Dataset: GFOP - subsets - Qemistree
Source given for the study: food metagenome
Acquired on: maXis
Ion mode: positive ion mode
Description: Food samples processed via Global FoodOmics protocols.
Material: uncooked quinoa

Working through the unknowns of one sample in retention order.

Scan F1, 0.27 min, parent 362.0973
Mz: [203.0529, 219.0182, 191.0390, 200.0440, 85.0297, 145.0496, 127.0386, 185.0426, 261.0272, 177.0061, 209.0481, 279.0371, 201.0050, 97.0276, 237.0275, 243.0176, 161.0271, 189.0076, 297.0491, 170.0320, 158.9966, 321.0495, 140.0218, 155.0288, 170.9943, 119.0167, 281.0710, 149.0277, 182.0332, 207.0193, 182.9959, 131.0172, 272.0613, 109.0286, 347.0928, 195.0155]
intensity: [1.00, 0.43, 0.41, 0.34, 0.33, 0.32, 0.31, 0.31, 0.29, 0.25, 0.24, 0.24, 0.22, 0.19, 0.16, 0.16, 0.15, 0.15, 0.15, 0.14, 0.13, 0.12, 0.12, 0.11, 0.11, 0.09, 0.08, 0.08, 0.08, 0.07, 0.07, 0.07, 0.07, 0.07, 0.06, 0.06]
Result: Precursor loses C6H10O5 to 200.0440. Low-mass fragments fit 109.0286 C6H5O2+. Formula: undetermined. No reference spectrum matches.

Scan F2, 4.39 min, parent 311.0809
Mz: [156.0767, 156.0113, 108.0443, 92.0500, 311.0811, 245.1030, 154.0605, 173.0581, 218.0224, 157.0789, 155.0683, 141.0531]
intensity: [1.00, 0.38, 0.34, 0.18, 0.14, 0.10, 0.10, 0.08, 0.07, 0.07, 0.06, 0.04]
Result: [M+H]+ of C12H14N4O4S, probably Sulfadimethoxine, COc1cc(NS(=O)(=O)c2ccc(N)cc2)nc(OC)n1. Class: Benzene and substituted derivatives. Estimated probability 0.79.
Chance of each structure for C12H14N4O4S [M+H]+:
  Sulfadimethoxine, COc1cc(NS(=O)(=O)c2ccc(N)cc2)nc(OC)n1 (0.79)
  sulphamoprine, COc1cc(OC)nc(NS(=O)(=O)c2ccc(N)cc2)n1 (0.09)
  Sulfadoxine, COc1ncnc(NS(=O)(=O)c2ccc(N)cc2)c1OC (0.05)
  something else (0.07)
Fragment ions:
  92.0500 C6H6N+ from *c1ccc(N)cc1
  108.0443 C6H6NO+
  154.0605 C6H8N3O2+ from *Nc1cc(OC)nc(OC)n1
  156.0113 C6H6NO2S+ from *S(=O)(=O)c1ccc(N)cc1
  156.0767 C6H10N3O2+ from *Nc1cc(OC)nc(OC)n1
  218.0224 C6H8N3O4S+ from *S(=O)(=O)Nc1cc(OC)nc(OC)n1
  245.1030 C12H13N4O2+ loss of H2O2S
  311.0811 C12H15N4O4S+ (precursor)

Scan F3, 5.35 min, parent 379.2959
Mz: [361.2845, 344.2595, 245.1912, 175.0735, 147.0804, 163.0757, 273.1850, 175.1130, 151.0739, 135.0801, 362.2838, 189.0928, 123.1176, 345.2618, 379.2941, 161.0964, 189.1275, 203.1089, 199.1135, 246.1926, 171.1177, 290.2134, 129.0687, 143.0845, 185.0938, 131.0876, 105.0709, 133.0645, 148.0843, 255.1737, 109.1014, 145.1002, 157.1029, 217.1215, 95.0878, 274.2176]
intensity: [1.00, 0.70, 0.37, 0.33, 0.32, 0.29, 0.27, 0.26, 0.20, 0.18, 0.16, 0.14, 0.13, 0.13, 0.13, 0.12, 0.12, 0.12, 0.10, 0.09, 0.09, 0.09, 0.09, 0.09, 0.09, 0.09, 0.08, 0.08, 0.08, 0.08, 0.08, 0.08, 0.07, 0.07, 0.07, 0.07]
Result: C22H39N2O3+; most likely C22H38N2O3 as [M+H]+. No structure assigned. Estimated probability 0.77.
Fragment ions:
  109.1014 C8H13+
  123.1176 C9H15+
  133.0645 C9H9O+
  135.0801 C9H11O+
  143.0845 C11H11+
  145.1002 C11H13+
  147.0804 C10H11O+
  161.0964 C11H13O+
  163.0757 C10H11O2+
  171.1177 C13H15+
  189.1275 C13H17O+
  245.1912 C17H25O+
  274.2176 C18H28NO+
  344.2595 C22H34NO2+ loss of H2O + NH3
  361.2845 C22H37N2O2+ loss of H2O
  379.2941 C22H39N2O3+ (precursor)

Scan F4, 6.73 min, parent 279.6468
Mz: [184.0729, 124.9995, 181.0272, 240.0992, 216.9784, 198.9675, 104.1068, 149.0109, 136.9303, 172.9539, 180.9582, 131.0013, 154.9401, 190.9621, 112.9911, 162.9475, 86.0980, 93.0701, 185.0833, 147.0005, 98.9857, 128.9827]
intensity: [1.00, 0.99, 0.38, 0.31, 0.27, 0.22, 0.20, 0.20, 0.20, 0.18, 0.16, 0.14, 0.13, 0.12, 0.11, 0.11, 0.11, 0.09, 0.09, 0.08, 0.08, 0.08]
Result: Formula: undetermined. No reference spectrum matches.

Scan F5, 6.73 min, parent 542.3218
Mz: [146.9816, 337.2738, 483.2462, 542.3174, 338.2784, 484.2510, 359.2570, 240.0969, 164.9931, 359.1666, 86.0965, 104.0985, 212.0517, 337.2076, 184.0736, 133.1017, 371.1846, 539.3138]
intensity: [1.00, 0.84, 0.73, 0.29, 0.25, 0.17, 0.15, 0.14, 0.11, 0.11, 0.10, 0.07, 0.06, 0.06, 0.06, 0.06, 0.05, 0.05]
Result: C26H50NNaO7P+; most likely C26H50NO7P as [M+Na]+. No structure assigned. Class: Glycerophospholipids. Estimated probability 0.98.
Fragment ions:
  86.0965 C5H12N+
  133.1017 C10H13+
  146.9816 C2H5NaO4P+
  164.9931 C2H7NaO5P+
  337.2738 C21H37O3+
  483.2462 C23H41NaO7P+ loss of C3H9N
  542.3174 C26H50NNaO7P+ (precursor)

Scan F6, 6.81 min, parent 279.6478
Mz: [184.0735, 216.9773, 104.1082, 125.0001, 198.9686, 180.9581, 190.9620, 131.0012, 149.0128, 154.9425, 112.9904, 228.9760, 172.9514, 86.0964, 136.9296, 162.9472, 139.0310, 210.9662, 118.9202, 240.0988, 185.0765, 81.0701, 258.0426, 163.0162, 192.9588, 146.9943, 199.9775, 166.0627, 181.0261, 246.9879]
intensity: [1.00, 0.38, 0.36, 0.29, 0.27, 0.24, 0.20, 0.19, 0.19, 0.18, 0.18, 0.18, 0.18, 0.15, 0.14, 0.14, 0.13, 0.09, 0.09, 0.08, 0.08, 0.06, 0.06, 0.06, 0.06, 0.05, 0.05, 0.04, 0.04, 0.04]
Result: Formula: undetermined. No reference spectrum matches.

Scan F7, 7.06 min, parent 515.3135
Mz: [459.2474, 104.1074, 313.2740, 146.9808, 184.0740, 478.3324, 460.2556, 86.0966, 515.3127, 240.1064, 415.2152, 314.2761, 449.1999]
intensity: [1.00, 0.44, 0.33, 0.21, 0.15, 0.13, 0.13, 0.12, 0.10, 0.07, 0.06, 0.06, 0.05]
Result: Low-mass fragments fit 104.1074 C5H14NO+, 86.0966 C5H12N+. Formula: undetermined. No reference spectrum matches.

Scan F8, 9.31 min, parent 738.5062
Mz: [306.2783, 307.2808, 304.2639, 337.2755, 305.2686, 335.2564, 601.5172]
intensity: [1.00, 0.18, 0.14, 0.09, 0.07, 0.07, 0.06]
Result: [M+H]+ of C41H72NO8P; a weak lead is CCC=CCC=CCC=CCCCCCCCC(=O)OCC(O)COP(=O)(O)OCCNC(=O)CCCCCCCC=CCC=CCCCCC or something close to it. Class: Glycerophospholipids. Estimated probability 0.50.
Chance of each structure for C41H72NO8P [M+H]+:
  CCC=CCC=CCC=CCCCCCCCC(=O)OCC(O)COP(=O)(O)OCCNC(=O)CCCCCCCC=CCC=CCCCCC (0.50)
  something else (0.50)
Fragment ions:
  304.2639 C20H34NO+
  306.2783 C20H36NO+
  335.2564 C21H35O3+
  337.2755 C21H37O3+
  601.5172 C39H69O4+

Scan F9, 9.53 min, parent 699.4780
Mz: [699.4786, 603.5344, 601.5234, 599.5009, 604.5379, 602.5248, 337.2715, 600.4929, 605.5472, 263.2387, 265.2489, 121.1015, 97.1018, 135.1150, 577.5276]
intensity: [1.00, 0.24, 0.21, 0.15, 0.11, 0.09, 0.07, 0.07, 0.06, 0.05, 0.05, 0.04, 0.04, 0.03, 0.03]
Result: Low-mass fragments fit 121.1015 C9H13+, 97.1018 C7H13+. Formula: undetermined. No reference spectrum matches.

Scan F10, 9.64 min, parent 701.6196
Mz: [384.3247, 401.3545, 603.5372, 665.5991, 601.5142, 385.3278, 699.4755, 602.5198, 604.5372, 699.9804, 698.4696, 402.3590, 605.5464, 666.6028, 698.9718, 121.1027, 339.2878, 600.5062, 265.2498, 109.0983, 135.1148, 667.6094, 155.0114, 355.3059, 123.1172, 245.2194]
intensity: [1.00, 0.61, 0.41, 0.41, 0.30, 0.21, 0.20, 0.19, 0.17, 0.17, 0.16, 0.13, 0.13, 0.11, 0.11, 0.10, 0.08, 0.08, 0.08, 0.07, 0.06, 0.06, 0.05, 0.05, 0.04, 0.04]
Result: Best ion formula, uncertain: C44H81N2O4+. Estimated probability 0.67.
Chance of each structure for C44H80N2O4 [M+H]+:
  CCCCCCC(O)CCCCCCCCCCC(=O)NCc1cccc(CNC(=O)CCCCCCCCCCC(O)CCCCCC)c1 (0.15)
  CCCCCCC(O)CCCCCCCCCCC(=O)NCc1ccc(CNC(=O)CCCCCCCCCCC(O)CCCCCC)cc1 (0.09)
  CCCC(O)CCCCCCCCCCCCCC(=O)NCc1cccc(CNC(=O)CCCCCCCCCCCCCC(O)CCC)c1 (0.04)
  CCC(O)CCCCCCCCCCCCCCC(=O)NCc1cccc(CNC(=O)CCCCCCCCCCCCCCC(O)CC)c1 (0.03)
  CCCC(O)CCCCCCCCCCCCCC(=O)NCc1ccc(CNC(=O)CCCCCCCCCCCCCC(O)CCC)cc1 (0.03)
  something else (0.66)
Fragment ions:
  123.1172 C9H15+
  339.2878 C21H39O3+
  384.3247 C26H42NO+
  401.3545 C26H45N2O+
  665.5991 C44H77N2O2+ loss of 2 H2O

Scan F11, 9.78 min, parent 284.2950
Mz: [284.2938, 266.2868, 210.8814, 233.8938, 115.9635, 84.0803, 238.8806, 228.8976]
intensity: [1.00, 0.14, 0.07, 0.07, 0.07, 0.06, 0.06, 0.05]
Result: C18H38NO+; most likely C18H37NO as [M+H]+. No structure assigned.

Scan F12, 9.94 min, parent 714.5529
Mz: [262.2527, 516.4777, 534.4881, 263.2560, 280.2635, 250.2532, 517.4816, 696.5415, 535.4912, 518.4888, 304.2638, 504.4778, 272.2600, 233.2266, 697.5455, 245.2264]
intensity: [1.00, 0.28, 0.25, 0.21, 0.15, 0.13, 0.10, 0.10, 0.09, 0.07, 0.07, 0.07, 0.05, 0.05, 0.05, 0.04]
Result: Tentatively the lipid HexCer 34:2;O3 (C40H75NO9, [M+H]+). Estimated probability 0.53.
Fragment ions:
  233.2266 C17H29+
  245.2264 C18H29+
  250.2532 C17H32N+
  262.2527 C18H32N+
  280.2635 C18H34NO+
  304.2638 C20H34NO+
  504.4778 C33H62NO2+
  516.4777 C34H62NO2+
  534.4881 C34H64NO3+
  696.5415 C40H74NO8+ loss of H2O

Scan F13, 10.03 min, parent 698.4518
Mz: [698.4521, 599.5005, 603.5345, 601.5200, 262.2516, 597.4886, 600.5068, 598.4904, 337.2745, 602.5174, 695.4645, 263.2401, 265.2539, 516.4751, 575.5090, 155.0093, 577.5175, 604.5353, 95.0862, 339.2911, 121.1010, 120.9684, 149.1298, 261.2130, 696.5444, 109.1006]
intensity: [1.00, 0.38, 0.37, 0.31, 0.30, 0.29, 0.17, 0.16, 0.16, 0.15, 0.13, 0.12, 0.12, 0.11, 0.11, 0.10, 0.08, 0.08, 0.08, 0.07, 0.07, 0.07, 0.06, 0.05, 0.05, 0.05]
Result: Low-mass fragments fit 121.1010 C9H13+, 109.1006 C8H13+, 95.0862 C7H11+. Formula: undetermined. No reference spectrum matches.

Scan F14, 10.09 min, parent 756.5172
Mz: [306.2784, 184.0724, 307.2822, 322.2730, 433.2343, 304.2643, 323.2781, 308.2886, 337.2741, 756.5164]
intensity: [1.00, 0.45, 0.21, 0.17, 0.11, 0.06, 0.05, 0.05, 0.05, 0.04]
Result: Best ion formula, uncertain: C41H75NO9P+. Estimated probability 0.67.
Chance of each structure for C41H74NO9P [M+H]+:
  CCCCCC=CCC=CCCCCCCCC(=O)NCCOP(=O)(O)OCC(COC(C)=O)OC(=O)CCCCC=CCCCCCCCCC (0.13)
  CCCCCC=CCC=CCCCCCCCC(=O)NCCOP(=O)(O)OCC(COC(=O)CCCCC=CCCCCCCCCC)OC(C)=O (0.07)
  CCCCC=CCCCCCCCC(=O)OC(COC(=O)CCC)COP(=O)(O)OCCNC(=O)CCCCCCCC=CCC=CCCCCC (0.07)
  CCCCC=CCCCCCCCC(=O)OCC(COP(=O)(O)OCCNC(=O)CCCCCCCC=CCC=CCCCCC)OC(=O)CCC (0.03)
  something else (0.70)
Fragment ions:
  184.0724 C5H15NO4P+
  304.2643 C20H34NO+
  306.2784 C20H36NO+
  322.2730 C20H36NO2+
  337.2741 C21H37O3+
  433.2343 C21H38O7P+
  756.5164 C41H75NO9P+ (precursor)

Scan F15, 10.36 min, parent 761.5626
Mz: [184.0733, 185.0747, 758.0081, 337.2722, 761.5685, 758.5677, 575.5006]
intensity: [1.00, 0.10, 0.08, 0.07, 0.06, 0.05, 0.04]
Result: Best ion formula, uncertain: C44H78N2O6P+. Estimated probability 0.68.
Fragment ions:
  184.0733 C5H15NO4P+
  337.2722 C21H37O3+

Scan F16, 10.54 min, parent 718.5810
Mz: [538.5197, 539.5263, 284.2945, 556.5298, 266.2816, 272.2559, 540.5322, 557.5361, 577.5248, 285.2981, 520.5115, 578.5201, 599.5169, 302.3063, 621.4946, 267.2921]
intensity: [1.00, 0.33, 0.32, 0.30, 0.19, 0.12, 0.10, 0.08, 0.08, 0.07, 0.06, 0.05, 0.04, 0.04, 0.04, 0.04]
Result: Tentatively the lipid HexCer 34:0;O3 (C40H79NO9, [M+H]+). Estimated probability 0.56.
Fragment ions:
  284.2945 C18H38NO+
  302.3063 C18H40NO2+
  520.5115 C34H66NO2+
  538.5197 C34H68NO3+
  556.5298 C34H70NO4+
  621.4946 C34H69O9+ loss of C6H11N
